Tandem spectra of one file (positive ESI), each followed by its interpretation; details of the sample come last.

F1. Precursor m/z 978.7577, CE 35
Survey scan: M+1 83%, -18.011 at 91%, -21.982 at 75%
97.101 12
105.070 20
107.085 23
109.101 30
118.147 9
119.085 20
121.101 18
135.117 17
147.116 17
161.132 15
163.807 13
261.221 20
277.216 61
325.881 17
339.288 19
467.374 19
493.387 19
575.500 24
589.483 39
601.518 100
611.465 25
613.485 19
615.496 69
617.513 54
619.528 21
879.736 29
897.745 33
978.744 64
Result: Low-mass fragments fit 161.132 C12H17+, 147.116 C11H15+, 135.117 C10H15+, 121.101 C9H13+, 119.085 C9H11+, 109.101 C8H13+, 107.085 C8H11+, 105.070 C8H9+, 97.101 C7H13+. Formula: undetermined. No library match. tR 472 s.

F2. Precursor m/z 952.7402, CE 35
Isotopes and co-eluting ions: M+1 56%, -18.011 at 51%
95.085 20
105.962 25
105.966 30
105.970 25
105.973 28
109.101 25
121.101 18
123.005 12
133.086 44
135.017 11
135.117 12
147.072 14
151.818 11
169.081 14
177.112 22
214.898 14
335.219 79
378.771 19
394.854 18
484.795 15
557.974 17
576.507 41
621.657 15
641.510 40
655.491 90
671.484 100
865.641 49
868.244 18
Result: Low-mass fragments fit 135.117 C10H15+, 121.101 C9H13+, 109.101 C8H13+, 95.085 C7H11+. Formula: undetermined. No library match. tR 478 s.

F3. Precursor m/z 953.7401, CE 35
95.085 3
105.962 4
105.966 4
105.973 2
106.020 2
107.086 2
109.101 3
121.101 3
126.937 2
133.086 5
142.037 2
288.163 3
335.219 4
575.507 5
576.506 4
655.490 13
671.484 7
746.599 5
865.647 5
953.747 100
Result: Low-mass fragments fit 121.101 C9H13+, 109.101 C8H13+, 107.086 C8H11+, 95.085 C7H11+. Formula: undetermined. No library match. tR 474 s.

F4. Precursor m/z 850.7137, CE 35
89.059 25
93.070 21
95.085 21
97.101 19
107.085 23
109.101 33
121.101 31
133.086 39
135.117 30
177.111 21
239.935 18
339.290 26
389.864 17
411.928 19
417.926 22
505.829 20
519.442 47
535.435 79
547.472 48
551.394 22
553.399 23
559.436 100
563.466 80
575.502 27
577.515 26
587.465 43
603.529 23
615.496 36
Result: Low-mass fragments fit 135.117 C10H15+, 121.101 C9H13+, 109.101 C8H13+, 107.085 C8H11+, 97.101 C7H13+, 95.085 C7H11+, 93.070 C7H9+, 89.059 C4H9O2+. Often a marker: 89.059 (polyethylene glycol unit); isomers are possible. Formula: undetermined. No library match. The spectrum may be mixed. tR 471 s.

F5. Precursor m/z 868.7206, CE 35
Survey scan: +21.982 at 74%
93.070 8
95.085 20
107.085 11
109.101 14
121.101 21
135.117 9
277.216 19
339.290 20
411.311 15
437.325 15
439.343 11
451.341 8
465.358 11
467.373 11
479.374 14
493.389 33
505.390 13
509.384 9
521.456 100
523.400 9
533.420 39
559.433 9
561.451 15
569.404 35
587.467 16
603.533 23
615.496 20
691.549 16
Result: Low-mass fragments fit 135.117 C10H15+, 121.101 C9H13+, 109.101 C8H13+, 107.085 C8H11+, 95.085 C7H11+, 93.070 C7H9+. Formula: undetermined. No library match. tR 473 s.

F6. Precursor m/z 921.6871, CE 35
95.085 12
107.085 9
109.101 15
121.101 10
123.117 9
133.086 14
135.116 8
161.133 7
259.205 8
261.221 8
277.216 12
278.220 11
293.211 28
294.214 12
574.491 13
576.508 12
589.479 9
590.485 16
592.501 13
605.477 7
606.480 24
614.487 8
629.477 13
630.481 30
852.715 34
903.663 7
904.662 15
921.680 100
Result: Neutral losses: NH3 to 904.662. Low-mass fragments fit 161.133 C12H17+, 135.116 C10H15+, 123.117 C9H15+, 121.101 C9H13+, 109.101 C8H13+, 107.085 C8H11+, 95.085 C7H11+. Formula: undetermined. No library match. The spectrum may be mixed. tR 469 s.

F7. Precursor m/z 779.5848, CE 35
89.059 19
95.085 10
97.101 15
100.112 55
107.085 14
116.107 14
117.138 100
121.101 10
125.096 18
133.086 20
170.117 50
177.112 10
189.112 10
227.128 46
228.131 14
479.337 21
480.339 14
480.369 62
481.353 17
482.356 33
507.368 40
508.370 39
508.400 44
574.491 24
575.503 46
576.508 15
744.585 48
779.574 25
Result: Low-mass fragments fit 170.117 C9H16NO2+, 125.096 C8H13O+, 121.101 C9H13+, 117.138 C6H17N2+, 116.107 C6H14NO+, 107.085 C8H11+, 100.112 C6H14N+, 97.101 C7H13+, 95.085 C7H11+, 89.059 C4H9O2+. Often a marker: 89.059 (polyethylene glycol unit); isomers are possible. Formula: undetermined. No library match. tR 481 s.

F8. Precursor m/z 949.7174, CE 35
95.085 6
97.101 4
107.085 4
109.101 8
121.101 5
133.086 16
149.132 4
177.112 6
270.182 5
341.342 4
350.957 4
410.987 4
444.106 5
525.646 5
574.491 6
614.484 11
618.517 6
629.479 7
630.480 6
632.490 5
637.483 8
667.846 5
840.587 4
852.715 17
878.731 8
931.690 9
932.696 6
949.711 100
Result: Low-mass fragments fit 149.132 C11H17+, 121.101 C9H13+, 109.101 C8H13+, 107.085 C8H11+, 97.101 C7H13+, 95.085 C7H11+. Formula: undetermined. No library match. The spectrum may be mixed. tR 470 s.

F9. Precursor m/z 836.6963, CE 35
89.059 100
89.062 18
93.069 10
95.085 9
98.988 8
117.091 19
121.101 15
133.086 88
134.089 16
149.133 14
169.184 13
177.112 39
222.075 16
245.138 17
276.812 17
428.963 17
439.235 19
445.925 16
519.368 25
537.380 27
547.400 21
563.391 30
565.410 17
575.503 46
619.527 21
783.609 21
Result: Tentative composition C50H94NO8+. The spectrum may be mixed. tR 469 s.
Peak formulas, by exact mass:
- 619.527 C39H71O5+
- 575.503 C37H67O4+
- 565.410 C33H57O7+
- 245.138 C12H21O5+
- 222.075 C11H12NO4+
- 149.133 C11H17+
- 121.101 C9H13+
- 117.091 C6H13O2+
- 95.085 C7H11+
- 93.069 C7H9+

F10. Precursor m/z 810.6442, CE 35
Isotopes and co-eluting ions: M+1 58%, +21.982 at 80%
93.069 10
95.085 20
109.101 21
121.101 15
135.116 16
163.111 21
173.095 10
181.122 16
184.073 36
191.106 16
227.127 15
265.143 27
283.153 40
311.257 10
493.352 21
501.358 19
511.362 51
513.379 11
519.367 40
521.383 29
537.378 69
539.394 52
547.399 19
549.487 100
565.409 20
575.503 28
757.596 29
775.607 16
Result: Neutral losses: H2O + NH3 to 775.607. Low-mass fragments fit 163.111 C11H15O+, 135.116 C10H15+, 121.101 C9H13+, 109.101 C8H13+, 95.085 C7H11+, 93.069 C7H9+. Formula: undetermined. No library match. tR 475 s.

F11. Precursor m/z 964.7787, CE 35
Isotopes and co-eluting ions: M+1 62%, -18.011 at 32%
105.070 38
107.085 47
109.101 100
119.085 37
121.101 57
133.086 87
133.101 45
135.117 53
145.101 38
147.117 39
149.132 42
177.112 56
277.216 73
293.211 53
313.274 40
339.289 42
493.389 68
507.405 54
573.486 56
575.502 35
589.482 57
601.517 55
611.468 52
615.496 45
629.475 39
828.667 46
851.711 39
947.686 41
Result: Low-mass fragments fit 149.132 C11H17+, 147.117 C11H15+, 145.101 C11H13+, 135.117 C10H15+, 121.101 C9H13+, 119.085 C9H11+, 109.101 C8H13+, 107.085 C8H11+, 105.070 C8H9+. Formula: undetermined. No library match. tR 472 s.

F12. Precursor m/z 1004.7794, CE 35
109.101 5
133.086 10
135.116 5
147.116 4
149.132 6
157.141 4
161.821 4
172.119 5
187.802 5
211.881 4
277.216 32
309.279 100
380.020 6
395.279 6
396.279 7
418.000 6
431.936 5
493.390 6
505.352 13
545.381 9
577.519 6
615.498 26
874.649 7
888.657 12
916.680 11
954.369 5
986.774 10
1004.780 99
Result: Low-mass fragments fit 149.132 C11H17+, 135.116 C10H15+, 109.101 C8H13+. Formula: undetermined. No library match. tR 467 s.

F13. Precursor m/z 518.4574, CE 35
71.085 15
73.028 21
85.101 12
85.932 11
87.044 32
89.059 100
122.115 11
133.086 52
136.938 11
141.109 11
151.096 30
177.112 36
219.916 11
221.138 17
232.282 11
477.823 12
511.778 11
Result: Low-mass fragments fit 151.096 C6H15O4+, 89.059 C4H9O2+, 87.044 C4H7O2+, 85.101 C6H13+, 73.028 C3H5O2+, 71.085 C5H11+. Often a marker: 89.059 (polyethylene glycol unit); isomers are possible. Formula: undetermined. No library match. The spectrum may be mixed. tR 472 s.

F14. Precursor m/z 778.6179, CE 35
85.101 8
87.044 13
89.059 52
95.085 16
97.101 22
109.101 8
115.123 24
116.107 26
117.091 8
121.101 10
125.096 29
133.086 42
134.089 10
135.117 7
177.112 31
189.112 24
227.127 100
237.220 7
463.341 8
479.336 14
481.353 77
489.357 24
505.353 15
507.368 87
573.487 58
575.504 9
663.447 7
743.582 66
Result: Neutral losses: H2O + NH3 to 743.582. Low-mass fragments fit 135.117 C10H15+, 125.096 C8H13O+, 121.101 C9H13+, 117.091 C6H13O2+, 116.107 C6H14NO+, 115.123 C6H15N2+, 109.101 C8H13+, 97.101 C7H13+, 95.085 C7H11+, 89.059 C4H9O2+, 87.044 C4H7O2+, 85.101 C6H13+. Often a marker: 89.059 (polyethylene glycol unit); isomers are possible. Formula: undetermined. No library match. The spectrum may be mixed. tR 478 s.

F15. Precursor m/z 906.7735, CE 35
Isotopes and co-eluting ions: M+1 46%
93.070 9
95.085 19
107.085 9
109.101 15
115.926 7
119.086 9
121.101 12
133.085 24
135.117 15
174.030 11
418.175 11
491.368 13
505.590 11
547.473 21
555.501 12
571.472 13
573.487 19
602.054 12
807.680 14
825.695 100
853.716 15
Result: Tentative composition C55H104NO8+. tR 469 s.
Peak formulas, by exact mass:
- 825.695 C53H93O6+ (loss of C2H11NO2)
- 573.487 C37H65O4+
- 555.501 C37H65NO2+•
- 547.473 C35H63O4+
- 491.368 C37H47+
- 174.030 C10H6O3+•
- 135.117 C10H15+
- 121.101 C9H13+
- 119.086 C9H11+
- 109.101 C8H13+
- 107.085 C8H11+
- 95.085 C7H11+
- 93.070 C7H9+

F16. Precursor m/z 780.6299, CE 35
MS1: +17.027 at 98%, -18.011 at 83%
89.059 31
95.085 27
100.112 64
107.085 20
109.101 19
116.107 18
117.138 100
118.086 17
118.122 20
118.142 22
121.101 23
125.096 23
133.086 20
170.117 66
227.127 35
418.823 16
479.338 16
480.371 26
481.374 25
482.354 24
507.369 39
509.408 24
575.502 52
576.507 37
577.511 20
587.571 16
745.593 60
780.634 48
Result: Neutral losses: H2O + NH3 to 745.593. Low-mass fragments fit 170.117 C9H16NO2+, 125.096 C8H13O+, 121.101 C9H13+, 118.122 C6H16NO+, 118.086 C5H12NO2+, 117.138 C6H17N2+, 116.107 C6H14NO+, 109.101 C8H13+, 107.085 C8H11+, 100.112 C6H14N+, 95.085 C7H11+, 89.059 C4H9O2+. Often a marker: 89.059 (polyethylene glycol unit); isomers are possible. Formula: undetermined. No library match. tR 480 s.

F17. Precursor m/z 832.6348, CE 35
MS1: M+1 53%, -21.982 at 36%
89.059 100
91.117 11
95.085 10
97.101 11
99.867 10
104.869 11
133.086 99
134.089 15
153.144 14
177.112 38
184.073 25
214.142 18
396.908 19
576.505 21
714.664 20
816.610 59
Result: [M+NH4]+ of C42H86O14; a weak lead is CCCCCCCCCCCCCCCCOCCOCCOCCOCCOCCOCCOCCOCCOCCOCCOCCOCCOCCO or something close to it. tR 468 s.
Peak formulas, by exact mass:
- 184.073 C9H12O4+•
- 97.101 C7H13+
- 95.085 C7H11+
- 89.059 C4H9O2+
Ranked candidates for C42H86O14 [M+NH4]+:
- 0.52 CCCCCCCCCCCCCCCCOCCOCCOCCOCCOCCOCCOCCOCCOCCOCCOCCOCCOCCO
- 0.48 none of these

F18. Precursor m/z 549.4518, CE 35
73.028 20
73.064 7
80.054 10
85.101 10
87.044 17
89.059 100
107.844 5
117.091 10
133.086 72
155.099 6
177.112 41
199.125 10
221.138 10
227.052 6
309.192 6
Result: Tentative composition C34H61O5+. This ion alone may not settle the call. The spectrum may be mixed. tR 469 s.
Peak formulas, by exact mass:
- 117.091 C6H13O2+
- 87.044 C4H7O2+
- 85.101 C6H13+
- 73.064 C4H9O+
- 73.028 C3H5O2+

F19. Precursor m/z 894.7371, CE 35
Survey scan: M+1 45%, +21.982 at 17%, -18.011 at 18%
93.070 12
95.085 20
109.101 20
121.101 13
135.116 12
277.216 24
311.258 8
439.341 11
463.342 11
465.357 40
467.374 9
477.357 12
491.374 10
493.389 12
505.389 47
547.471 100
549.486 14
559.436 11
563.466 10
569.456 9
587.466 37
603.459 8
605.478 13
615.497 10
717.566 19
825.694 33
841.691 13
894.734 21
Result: Low-mass fragments fit 135.116 C10H15+, 121.101 C9H13+, 109.101 C8H13+, 95.085 C7H11+, 93.070 C7H9+. Formula: undetermined. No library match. tR 478 s.

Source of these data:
MS platform: Obitrap ID-X Tribrid
Sample: run type: pooled QC; method: reversed-phase C18, positive ESI, lipidomics; material: Bone
Study: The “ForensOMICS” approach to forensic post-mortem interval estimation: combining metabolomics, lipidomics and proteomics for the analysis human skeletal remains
